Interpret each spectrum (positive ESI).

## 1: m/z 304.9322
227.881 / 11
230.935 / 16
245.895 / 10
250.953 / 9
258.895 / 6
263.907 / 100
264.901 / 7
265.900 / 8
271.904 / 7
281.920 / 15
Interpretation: Likely inorganic or metal-containing ion. A better scan would help confirm this. Eluted at 0.9 min.

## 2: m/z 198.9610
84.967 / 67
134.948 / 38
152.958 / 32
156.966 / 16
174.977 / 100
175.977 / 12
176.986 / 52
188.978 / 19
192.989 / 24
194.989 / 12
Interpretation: Likely inorganic or metal-containing ion. A better scan would help confirm this. Eluted at 1.3 min.

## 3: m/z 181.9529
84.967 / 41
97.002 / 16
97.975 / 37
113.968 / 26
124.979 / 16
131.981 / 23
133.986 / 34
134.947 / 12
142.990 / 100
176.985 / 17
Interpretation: Likely inorganic or metal-containing ion. Eluted at 1.6 min.

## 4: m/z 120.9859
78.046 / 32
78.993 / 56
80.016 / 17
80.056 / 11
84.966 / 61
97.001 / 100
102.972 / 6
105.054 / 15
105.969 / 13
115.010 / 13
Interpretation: Neutral losses: 2 H2O to 84.966. Eluted at 2.1 min.

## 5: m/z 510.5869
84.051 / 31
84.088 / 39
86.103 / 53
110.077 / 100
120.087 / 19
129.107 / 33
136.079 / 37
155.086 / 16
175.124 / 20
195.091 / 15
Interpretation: Not annotated. Eluted at 2.3 min.

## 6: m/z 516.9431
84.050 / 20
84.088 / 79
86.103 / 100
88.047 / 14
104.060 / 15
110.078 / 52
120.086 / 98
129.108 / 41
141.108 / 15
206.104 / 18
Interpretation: Unassigned. Eluted at 2.3 min.

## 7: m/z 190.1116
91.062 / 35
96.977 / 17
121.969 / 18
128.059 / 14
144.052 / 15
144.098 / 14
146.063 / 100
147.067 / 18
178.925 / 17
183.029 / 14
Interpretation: Unknown. Eluted at 2.3 min.

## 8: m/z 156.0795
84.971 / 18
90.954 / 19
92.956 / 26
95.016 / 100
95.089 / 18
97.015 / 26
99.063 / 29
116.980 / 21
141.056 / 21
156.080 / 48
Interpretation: Composition C11H10N+; not identified further. May be an in-source fragment. Much of the strong signal is not assigned to this ion. Eluted at 2.4 min.

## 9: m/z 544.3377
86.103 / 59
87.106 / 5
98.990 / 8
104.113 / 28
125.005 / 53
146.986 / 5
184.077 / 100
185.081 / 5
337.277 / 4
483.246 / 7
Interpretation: C28H51NO7P+; most likely C28H50NO7P as [M+H]+. No structure assigned. Much of the strong signal is not assigned to this ion. Eluted at 3.0 min.

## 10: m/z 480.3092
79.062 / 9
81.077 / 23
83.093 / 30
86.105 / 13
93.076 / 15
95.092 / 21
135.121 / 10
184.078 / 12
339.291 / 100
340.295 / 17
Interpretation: Composition C23H47NO7P+; not identified further. Eluted at 3.0 min.

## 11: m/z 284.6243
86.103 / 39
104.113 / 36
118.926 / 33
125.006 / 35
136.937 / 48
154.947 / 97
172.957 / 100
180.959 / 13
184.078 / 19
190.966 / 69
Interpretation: Likely inorganic or metal-containing ion. A better scan would help confirm this. Eluted at 3.0 min.

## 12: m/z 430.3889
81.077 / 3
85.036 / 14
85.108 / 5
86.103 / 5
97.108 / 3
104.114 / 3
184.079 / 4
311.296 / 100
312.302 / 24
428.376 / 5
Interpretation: [M]+ of C25H52NO4; a weak lead is bis(2-hydroxyethyl)-methyl-(2-octadecanoyloxyethyl)azanium, CCCCCCCCCCCCCCCCCC(=O)OCC[N+](C)(CCO)CCO or something close to it. Eluted at 3.2 min.
Ranked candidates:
57% bis(2-hydroxyethyl)-methyl-(2-octadecanoyloxyethyl)azanium, CCCCCCCCCCCCCCCCCC(=O)OCC[N+](C)(CCO)CCO as [M]+
4% 2-(2-prop-2-enoxyethoxy)ethyl octadecanoate, C=CCOCCOCCOC(=O)CCCCCCCCCCCCCCCCC as [M+NH4]+
3% 2-[2-[2-(methylamino)ethoxy]ethoxy]ethyl octadecanoate, CCCCCCCCCCCCCCCCCC(=O)OCCOCCOCCNC as [M+H]+
36% something else
Peak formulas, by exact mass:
311.296 C20H39O2+

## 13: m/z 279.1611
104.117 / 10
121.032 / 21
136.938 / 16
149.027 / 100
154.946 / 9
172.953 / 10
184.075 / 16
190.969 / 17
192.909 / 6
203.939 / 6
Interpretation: Candidate ion formulas, none certain: C17H19N4+ (score 0.11, explains 31%). Eluted at 3.3 min.

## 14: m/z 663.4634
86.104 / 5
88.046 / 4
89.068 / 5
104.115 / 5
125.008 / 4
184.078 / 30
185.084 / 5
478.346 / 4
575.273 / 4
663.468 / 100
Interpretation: Not annotated. Eluted at 3.5 min.

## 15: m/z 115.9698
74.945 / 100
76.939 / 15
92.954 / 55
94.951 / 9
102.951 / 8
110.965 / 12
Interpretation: Likely inorganic or metal-containing ion. Eluted at 4.5 min.

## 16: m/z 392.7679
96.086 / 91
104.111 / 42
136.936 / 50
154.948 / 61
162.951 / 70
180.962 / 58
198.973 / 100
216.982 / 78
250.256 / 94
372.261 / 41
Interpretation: Likely inorganic or metal-containing ion. A better scan would help confirm this. Eluted at 4.6 min.

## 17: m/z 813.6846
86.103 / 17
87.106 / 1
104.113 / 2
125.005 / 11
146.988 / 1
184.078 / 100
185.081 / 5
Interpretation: C47H94N2O6P+; most likely C47H93N2O6P as [M+H]+. No structure assigned. Class: Sphingolipids. Eluted at 5.1 min.
Peak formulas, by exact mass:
184.078 C12H10NO+

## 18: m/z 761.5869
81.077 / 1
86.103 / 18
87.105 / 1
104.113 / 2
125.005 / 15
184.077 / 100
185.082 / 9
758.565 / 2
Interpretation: Tentative composition C41H82N2O8P+. This ion alone may not settle the call. Eluted at 5.2 min.
Peak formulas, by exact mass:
184.077 C12H10NO+

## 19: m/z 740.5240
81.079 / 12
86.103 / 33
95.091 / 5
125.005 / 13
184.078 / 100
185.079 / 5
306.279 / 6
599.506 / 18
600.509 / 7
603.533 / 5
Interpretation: Composition C41H75NO8P+; not identified further. Much of the strong signal is not assigned to this ion. Eluted at 5.3 min.

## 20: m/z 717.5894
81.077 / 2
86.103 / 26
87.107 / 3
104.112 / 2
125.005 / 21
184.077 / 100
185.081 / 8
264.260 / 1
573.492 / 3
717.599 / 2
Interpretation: Likely the lipid SM 35:1;O2 (C40H81N2O6P, [M+H]+). A better scan would help confirm this. Eluted at 5.3 min.
Peak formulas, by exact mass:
717.599 C40H82N2O6P+ precursor
184.077 C12H10NO+

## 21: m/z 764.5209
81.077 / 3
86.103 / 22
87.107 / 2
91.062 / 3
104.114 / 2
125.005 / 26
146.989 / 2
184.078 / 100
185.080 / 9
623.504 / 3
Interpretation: C43H75NO8P+; most likely C43H74NO8P as [M+H]+. No structure assigned. Class: Glycerophospholipids. A better scan would help confirm this. Eluted at 5.4 min.
Peak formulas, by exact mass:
184.078 C12H10NO+

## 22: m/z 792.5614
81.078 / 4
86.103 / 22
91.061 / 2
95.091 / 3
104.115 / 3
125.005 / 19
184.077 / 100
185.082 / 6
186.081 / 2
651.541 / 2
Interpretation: C45H79NO8P+; most likely C45H78NO8P as [M+H]+. No structure assigned. A better scan would help confirm this. Eluted at 5.8 min.
Peak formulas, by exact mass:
184.077 C12H10NO+

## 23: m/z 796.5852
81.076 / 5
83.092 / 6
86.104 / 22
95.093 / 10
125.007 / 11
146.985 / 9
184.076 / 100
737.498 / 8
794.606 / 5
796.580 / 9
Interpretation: C45H83NO8P+; most likely C45H82NO8P as [M+H]+. No structure assigned. Class: Glycerophospholipids. Eluted at 6.5 min.
Peak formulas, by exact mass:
796.580 C45H83NO8P+ precursor
146.985 C4H4O4P+

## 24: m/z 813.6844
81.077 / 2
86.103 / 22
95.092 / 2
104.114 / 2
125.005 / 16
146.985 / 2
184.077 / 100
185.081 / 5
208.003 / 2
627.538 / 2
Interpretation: C47H94N2O6P+; most likely C47H93N2O6P as [M+H]+. No structure assigned. A better scan would help confirm this. Eluted at 8.8 min.
Peak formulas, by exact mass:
184.077 C12H10NO+

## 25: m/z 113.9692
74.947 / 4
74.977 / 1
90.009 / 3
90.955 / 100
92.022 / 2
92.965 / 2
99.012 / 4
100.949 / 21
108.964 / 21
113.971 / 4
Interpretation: Likely inorganic or metal-containing ion. A better scan would help confirm this. Eluted at 9.6 min.

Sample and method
Species: Mus musculus
Acquired on: impact
Study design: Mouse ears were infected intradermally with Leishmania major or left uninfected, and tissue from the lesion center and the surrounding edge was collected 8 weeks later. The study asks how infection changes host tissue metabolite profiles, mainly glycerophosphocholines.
Time: 8 weeks post-infection
Extract: organic (dichloromethane:methanol 3:1)
Material: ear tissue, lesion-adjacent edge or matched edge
Treatment: uninfected control
Dataset: Leishmania major ear infection Apr 2017
Keywords: cutaneous leishmaniasis, ear
Accession: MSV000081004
